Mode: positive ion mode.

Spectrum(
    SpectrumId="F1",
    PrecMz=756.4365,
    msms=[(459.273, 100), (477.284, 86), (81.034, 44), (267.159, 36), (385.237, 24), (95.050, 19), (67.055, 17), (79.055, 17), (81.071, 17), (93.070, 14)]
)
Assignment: Small ions: 95.050 C6H7O+, 93.070 C7H9+, 81.071 C6H9+, 81.034 C5H5O+, 79.055 C6H7+. Formula: undetermined. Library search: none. Collision energy 27.5.

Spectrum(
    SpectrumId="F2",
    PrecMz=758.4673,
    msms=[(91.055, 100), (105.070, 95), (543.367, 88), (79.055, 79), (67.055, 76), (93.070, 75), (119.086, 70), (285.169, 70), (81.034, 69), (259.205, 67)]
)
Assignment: Likely formula C39H64O13 ([M+NH4]+, ion C39H68NO13+). Confidence 0.81. Collision energy 27.5.
Peak assignments: m/z 285.169 C15H25O5+; m/z 259.205 C18H27O+; m/z 119.086 C9H11+; m/z 105.070 C8H9+; m/z 93.070 C7H9+; m/z 91.055 C7H7+; m/z 81.034 C5H5O+; m/z 79.055 C6H7+; m/z 67.055 C5H7+

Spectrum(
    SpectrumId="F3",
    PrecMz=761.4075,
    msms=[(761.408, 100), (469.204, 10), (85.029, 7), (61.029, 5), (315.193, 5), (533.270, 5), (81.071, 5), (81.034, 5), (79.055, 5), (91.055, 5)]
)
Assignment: Small ions: 91.055 C7H7+, 85.029 C4H5O2+. Possible markers: 91.055 (benzyl or tropylium). Formula: undetermined. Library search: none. Collision energy 27.5.

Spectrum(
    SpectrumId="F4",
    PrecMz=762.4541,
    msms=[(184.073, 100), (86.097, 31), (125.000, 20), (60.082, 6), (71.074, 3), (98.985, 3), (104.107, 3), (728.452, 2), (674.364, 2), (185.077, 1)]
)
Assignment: Tentative composition C38H69NO12P+. Confidence 0.83. Collision energy 27.5.
Peak assignments: m/z 184.073 C5H15NO4P+; m/z 125.000 C2H6O4P+; m/z 86.097 C5H12N+; m/z 60.082 C3H10N+

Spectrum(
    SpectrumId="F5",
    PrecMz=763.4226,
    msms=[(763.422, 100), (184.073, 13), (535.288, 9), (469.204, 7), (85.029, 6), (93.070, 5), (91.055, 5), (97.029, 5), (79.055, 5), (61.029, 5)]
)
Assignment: Small ions: 97.029 C5H5O2+, 93.070 C7H9+, 91.055 C7H7+, 85.029 C4H5O2+, 79.055 C6H7+. Possible markers: 91.055 (benzyl or tropylium). Formula: undetermined. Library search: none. Collision energy 27.5.

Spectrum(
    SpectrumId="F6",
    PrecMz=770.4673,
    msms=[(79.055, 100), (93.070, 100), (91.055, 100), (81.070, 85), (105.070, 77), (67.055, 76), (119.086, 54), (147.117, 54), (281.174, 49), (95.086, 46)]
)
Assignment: Small ions: 147.117 C11H15+, 119.086 C9H11+, 105.070 C8H9+, 95.086 C7H11+, 93.070 C7H9+, 91.055 C7H7+, 81.070 C6H9+. Possible markers: 91.055 (benzyl or tropylium). Formula: undetermined. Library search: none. Collision energy 27.5.

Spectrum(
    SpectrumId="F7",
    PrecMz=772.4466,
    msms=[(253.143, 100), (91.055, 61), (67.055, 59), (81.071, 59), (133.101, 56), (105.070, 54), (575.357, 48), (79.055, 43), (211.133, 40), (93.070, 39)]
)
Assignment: Likely formula C39H62O14 ([M+NH4]+, ion C39H66NO14+). Confidence 0.81. Collision energy 27.5.
Peak assignments: m/z 575.357 C33H51O8+; m/z 253.143 C14H21O4+; m/z 211.133 C12H19O3+; m/z 133.101 C10H13+; m/z 105.070 C8H9+; m/z 93.070 C7H9+; m/z 91.055 C7H7+; m/z 81.071 C6H9+; m/z 79.055 C6H7+; m/z 67.055 C5H7+

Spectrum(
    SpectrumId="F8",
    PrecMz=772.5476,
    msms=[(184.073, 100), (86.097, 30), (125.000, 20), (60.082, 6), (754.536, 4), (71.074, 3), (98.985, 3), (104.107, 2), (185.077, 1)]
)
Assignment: Probably PC 34:3;O, C42H78NO9P, as [M+H]+. Confidence 0.87. Collision energy 27.5.
Peak assignments: m/z 754.536 C42H77NO8P+; m/z 184.073 C5H15NO4P+; m/z 125.000 C2H6O4P+; m/z 86.097 C5H12N+; m/z 60.082 C3H10N+

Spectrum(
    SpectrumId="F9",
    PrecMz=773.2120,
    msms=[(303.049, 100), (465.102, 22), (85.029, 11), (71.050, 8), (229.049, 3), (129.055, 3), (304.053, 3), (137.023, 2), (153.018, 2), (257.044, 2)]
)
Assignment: Likely formula C33H40O21 ([M+H]+, ion C33H41O21+). Class: Flavonoids. Confidence 1.00. Collision energy 27.5.
Structure candidates for C33H40O21 [M+H]+, most likely first: CC1OC(OC2C(Oc3c(-c4ccc(O)c(O)c4)oc4cc(OC5OC(CO)C(O)C(O)C5O)cc(O)c4c3=O)OC(CO)C(O)C2O)C(O)C(O)C1O 0.08; CC1OC(OCC2OC(Oc3c(-c4ccc(O)cc4)oc4cc(O)c(OC5OC(CO)C(O)C(O)C5O)c(O)c4c3=O)C(O)C(O)C2O)C(O)C(O)C1O 0.04; CC1OC(OCC2OC(Oc3cc(O)c4c(=O)c(OC5OC(CO)C(O)C(O)C5O)c(-c5ccc(O)c(O)c5)oc4c3)C(O)C(O)C2O)C(O)C(O)C1O 0.03; other 0.85
Peak assignments: m/z 465.102 C21H21O12+; m/z 303.049 C15H11O7+; m/z 85.029 C4H5O2+; m/z 71.050 C4H7O+

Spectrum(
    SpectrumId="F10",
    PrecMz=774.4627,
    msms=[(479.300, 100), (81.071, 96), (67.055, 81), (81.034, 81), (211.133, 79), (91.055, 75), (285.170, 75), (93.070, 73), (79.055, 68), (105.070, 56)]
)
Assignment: Likely formula C39H64O14 ([M+NH4]+, ion C39H68NO14+). Confidence 0.81. Collision energy 27.5.
Peak assignments: m/z 479.300 C27H43O7+; m/z 285.170 C15H25O5+; m/z 211.133 C12H19O3+; m/z 105.070 C8H9+; m/z 93.070 C7H9+; m/z 91.055 C7H7+; m/z 81.071 C6H9+; m/z 81.034 C5H5O+; m/z 79.055 C6H7+; m/z 67.055 C5H7+

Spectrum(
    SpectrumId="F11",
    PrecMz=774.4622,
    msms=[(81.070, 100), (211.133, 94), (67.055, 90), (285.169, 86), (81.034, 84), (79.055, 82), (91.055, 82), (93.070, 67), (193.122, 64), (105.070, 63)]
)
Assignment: Likely formula C39H64O14 ([M+NH4]+, ion C39H68NO14+). Confidence 0.81. Collision energy 27.5.
Peak assignments: m/z 285.169 C15H25O5+; m/z 211.133 C12H19O3+; m/z 193.122 C12H17O2+; m/z 105.070 C8H9+; m/z 93.070 C7H9+; m/z 91.055 C7H7+; m/z 81.070 C6H9+; m/z 81.034 C5H5O+; m/z 79.055 C6H7+; m/z 67.055 C5H7+

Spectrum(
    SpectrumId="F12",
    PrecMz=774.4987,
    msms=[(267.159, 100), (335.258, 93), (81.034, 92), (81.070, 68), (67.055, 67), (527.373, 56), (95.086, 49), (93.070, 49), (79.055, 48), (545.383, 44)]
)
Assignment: Small ions: 95.086 C7H11+, 93.070 C7H9+, 81.070 C6H9+, 81.034 C5H5O+. Formula: undetermined. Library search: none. Collision energy 27.5.

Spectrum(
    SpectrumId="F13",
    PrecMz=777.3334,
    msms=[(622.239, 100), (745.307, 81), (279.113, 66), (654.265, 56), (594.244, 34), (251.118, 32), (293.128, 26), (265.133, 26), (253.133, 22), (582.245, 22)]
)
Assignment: Neutral losses: CH4O to 745.307. Formula: undetermined. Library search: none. Collision energy 27.5.

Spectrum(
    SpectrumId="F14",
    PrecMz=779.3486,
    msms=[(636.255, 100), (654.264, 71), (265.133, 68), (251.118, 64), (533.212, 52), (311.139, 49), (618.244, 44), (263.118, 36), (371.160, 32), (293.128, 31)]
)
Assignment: Formula: undetermined. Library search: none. Collision energy 27.5.

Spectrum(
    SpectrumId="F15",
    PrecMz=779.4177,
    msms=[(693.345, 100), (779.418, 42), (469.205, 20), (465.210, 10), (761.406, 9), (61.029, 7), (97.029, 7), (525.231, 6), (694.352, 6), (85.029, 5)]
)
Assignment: Likely formula C39H64O14 ([M+Na]+, ion C39H64NaO14+). Confidence 0.78. Collision energy 27.5.
Peak assignments: m/z 779.418 precursor; m/z 693.345 C34H54NaO13+; m/z 525.231 C24H38NaO11+; m/z 469.205 C21H34NaO10+; m/z 465.210 C22H34NaO9+; m/z 97.029 C5H5O2+; m/z 85.029 C4H5O2+; m/z 61.029 C2H5O2+

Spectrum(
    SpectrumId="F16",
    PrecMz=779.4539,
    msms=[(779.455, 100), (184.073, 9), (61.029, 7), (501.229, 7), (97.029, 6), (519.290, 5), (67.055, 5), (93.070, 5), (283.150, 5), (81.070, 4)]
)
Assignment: Small ions: 97.029 C5H5O2+, 93.070 C7H9+, 81.070 C6H9+. Formula: undetermined. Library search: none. Collision energy 27.5.

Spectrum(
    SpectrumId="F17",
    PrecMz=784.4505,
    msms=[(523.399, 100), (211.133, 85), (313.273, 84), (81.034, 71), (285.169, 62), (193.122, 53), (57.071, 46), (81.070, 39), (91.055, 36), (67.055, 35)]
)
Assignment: Tentatively the lipid SQDG 28:2;O2 (C37H66O14S, [M+NH4]+). Confidence 0.72. Collision energy 27.5.
Peak assignments: m/z 313.273 C19H37O3+; m/z 285.169 C15H25O5+; m/z 211.133 C12H19O3+; m/z 193.122 C12H17O2+; m/z 91.055 C7H7+; m/z 81.070 C6H9+; m/z 81.034 C5H5O+; m/z 67.055 C5H7+; m/z 57.071 C4H9+

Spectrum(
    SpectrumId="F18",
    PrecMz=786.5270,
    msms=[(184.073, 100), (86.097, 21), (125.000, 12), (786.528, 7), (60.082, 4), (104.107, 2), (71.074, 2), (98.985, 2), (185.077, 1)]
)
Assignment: Probably PC 34:4;O2, C42H76NO10P, as [M+H]+. Confidence 0.80. Collision energy 27.5.
Peak assignments: m/z 786.528 precursor; m/z 184.073 C5H15NO4P+; m/z 125.000 C2H6O4P+; m/z 86.097 C5H12N+

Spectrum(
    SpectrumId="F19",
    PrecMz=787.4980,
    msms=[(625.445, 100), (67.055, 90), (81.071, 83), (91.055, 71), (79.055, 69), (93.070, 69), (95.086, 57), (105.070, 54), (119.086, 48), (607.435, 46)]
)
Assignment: Neutral losses: C6H10O5 to 625.445, C6H12O6 to 607.435. Small ions: 119.086 C9H11+, 105.070 C8H9+, 95.086 C7H11+, 93.070 C7H9+, 91.055 C7H7+, 81.071 C6H9+. Possible markers: 91.055 (benzyl or tropylium). Formula: undetermined. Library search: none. Collision energy 27.5.

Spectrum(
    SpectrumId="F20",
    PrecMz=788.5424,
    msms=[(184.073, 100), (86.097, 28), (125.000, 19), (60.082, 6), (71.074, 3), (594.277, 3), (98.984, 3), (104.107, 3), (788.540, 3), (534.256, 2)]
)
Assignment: Probably PS 36:2, C42H78NO10P, as [M+H]+. Confidence 0.83. Collision energy 27.5.
Peak assignments: m/z 788.540 precursor; m/z 184.073 C5H15NO4P+; m/z 125.000 C2H6O4P+; m/z 86.097 C5H12N+; m/z 60.082 C3H10N+

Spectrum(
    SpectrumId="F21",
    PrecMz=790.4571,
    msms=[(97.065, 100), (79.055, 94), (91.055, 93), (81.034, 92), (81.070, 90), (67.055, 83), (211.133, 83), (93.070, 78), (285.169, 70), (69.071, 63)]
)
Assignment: Small ions: 97.065 C6H9O+, 93.070 C7H9+, 91.055 C7H7+, 81.070 C6H9+, 81.034 C5H5O+, 79.055 C6H7+. Possible markers: 91.055 (benzyl or tropylium). Formula: undetermined. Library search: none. Collision energy 27.5.

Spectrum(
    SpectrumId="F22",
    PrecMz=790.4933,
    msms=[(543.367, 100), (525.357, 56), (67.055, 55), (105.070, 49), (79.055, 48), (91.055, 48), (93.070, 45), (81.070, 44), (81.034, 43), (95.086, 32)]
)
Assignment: Small ions: 105.070 C8H9+, 95.086 C7H11+, 93.070 C7H9+, 91.055 C7H7+, 81.070 C6H9+, 81.034 C5H5O+, 79.055 C6H7+. Possible markers: 91.055 (benzyl or tropylium). Formula: undetermined. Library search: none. Collision energy 27.5.

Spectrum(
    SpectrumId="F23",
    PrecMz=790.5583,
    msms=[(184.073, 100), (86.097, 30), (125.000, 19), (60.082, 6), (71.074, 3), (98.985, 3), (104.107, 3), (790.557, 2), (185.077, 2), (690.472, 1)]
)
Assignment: Tentatively the lipid PC 34:2;O2 (C42H80NO10P, [M+H]+). Confidence 0.64. Collision energy 27.5.
Peak assignments: m/z 790.557 precursor; m/z 184.073 C5H15NO4P+; m/z 125.000 C2H6O4P+; m/z 86.097 C5H12N+; m/z 60.082 C3H10N+

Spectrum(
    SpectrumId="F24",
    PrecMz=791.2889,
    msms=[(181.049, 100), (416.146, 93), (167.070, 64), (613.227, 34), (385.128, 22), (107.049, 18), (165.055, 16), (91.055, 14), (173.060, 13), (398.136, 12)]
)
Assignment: Tentative composition C42H47O15+. Confidence 0.74. Collision energy 27.5.
Peak assignments: m/z 613.227 C32H37O12+; m/z 416.146 C22H24O8+•; m/z 398.136 C22H22O7+•; m/z 385.128 C21H21O7+; m/z 181.049 C9H9O4+; m/z 173.060 C11H9O2+; m/z 167.070 C9H11O3+; m/z 165.055 C9H9O3+; m/z 107.049 C7H7O+; m/z 91.055 C7H7+

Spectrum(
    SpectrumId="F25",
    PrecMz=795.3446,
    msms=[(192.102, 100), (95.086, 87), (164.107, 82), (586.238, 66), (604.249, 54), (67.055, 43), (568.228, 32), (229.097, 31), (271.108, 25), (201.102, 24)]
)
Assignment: Small ions: 164.107 C10H14NO+, 95.086 C7H11+. Formula: undetermined. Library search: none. Collision energy 27.5.

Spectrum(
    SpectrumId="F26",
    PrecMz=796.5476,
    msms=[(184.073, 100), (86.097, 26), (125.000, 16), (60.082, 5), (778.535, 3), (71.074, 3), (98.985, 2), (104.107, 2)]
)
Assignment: Likely formula C44H78NO9P ([M+H]+, ion C44H79NO9P+). Confidence 0.81. Collision energy 27.5.
Peak assignments: m/z 184.073 C5H15NO4P+; m/z 125.000 C2H6O4P+; m/z 86.097 C5H12N+; m/z 60.082 C3H10N+

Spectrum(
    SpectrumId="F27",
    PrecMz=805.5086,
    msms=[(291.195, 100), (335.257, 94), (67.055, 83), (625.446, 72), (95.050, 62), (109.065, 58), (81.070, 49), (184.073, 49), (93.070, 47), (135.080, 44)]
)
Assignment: Neutral losses: C6H12O6 to 625.446. Small ions: 135.080 C9H11O+, 109.065 C7H9O+, 95.050 C6H7O+, 93.070 C7H9+, 81.070 C6H9+. Formula: undetermined. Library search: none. Collision energy 27.5.

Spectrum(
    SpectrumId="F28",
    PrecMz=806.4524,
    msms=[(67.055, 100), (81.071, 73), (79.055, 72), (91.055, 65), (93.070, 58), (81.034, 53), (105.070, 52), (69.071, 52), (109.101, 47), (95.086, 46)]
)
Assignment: Tentative composition C39H68NO16+. Confidence 0.77. Collision energy 27.5.
Peak assignments: m/z 109.101 C8H13+; m/z 105.070 C8H9+; m/z 95.086 C7H11+; m/z 93.070 C7H9+; m/z 91.055 C7H7+; m/z 81.071 C6H9+; m/z 81.034 C5H5O+; m/z 79.055 C6H7+; m/z 69.071 C5H9+; m/z 67.055 C5H7+

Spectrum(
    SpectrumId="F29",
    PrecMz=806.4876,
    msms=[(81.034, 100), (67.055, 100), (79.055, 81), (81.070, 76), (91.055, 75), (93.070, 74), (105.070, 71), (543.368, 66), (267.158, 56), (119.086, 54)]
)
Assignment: Small ions: 119.086 C9H11+, 105.070 C8H9+, 93.070 C7H9+, 91.055 C7H7+, 81.070 C6H9+, 81.034 C5H5O+, 79.055 C6H7+. Possible markers: 91.055 (benzyl or tropylium). Formula: undetermined. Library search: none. Collision energy 27.5.

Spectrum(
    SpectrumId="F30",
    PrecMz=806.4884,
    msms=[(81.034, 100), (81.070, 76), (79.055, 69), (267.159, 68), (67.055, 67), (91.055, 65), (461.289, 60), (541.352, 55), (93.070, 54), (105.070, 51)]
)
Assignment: Small ions: 105.070 C8H9+, 93.070 C7H9+, 91.055 C7H7+, 81.070 C6H9+. Possible markers: 91.055 (benzyl or tropylium). Formula: undetermined. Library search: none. Collision energy 27.5.

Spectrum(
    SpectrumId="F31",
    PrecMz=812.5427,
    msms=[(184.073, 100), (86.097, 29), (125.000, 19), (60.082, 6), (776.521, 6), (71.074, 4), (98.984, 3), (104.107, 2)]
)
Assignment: Likely formula C44H78NO10P ([M+H]+, ion C44H79NO10P+). Confidence 0.72. Collision energy 27.5.
Peak assignments: m/z 776.521 C44H75NO8P+; m/z 184.073 C5H15NO4P+; m/z 125.000 C2H6O4P+; m/z 86.097 C5H12N+; m/z 60.082 C3H10N+

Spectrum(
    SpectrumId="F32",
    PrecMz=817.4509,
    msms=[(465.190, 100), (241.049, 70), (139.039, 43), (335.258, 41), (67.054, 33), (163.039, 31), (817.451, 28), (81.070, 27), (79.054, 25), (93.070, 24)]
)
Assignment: Small ions: 139.039 C7H7O3+, 93.070 C7H9+, 81.070 C6H9+, 79.054 C6H7+, 67.054 C5H7+. Formula: undetermined. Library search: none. Collision energy 27.5.

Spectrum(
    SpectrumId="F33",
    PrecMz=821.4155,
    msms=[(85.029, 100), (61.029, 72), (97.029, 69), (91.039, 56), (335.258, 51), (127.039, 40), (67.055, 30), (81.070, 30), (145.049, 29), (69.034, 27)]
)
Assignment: Tentative composition C39H65O18+. Confidence 0.56. Collision energy 27.5.
Peak assignments: m/z 335.258 C21H35O3+; m/z 145.049 C6H9O4+; m/z 127.039 C6H7O3+; m/z 97.029 C5H5O2+; m/z 91.039 C3H7O3+; m/z 85.029 C4H5O2+; m/z 81.070 C6H9+; m/z 69.034 C4H5O+; m/z 67.055 C5H7+; m/z 61.029 C2H5O2+

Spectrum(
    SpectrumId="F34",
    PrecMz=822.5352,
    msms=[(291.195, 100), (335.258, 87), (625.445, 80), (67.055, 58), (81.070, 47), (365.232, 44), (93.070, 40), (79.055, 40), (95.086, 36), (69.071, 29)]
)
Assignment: Likely formula C45H72O12 ([M+NH4]+, ion C45H76NO12+). Confidence 0.74. Collision energy 27.5.
Peak assignments: m/z 625.445 C39H61O6+; m/z 365.232 C21H33O5+; m/z 335.258 C21H35O3+; m/z 291.195 C18H27O3+; m/z 95.086 C7H11+; m/z 93.070 C7H9+; m/z 81.070 C6H9+; m/z 79.055 C6H7+; m/z 69.071 C5H9+; m/z 67.055 C5H7+

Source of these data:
Source given for the study: Cinnamomum camphora
Instrument: Q Exactive
Project: Reference metabolome of Cinnamomum camphora, several tissues, redundant spectra removed
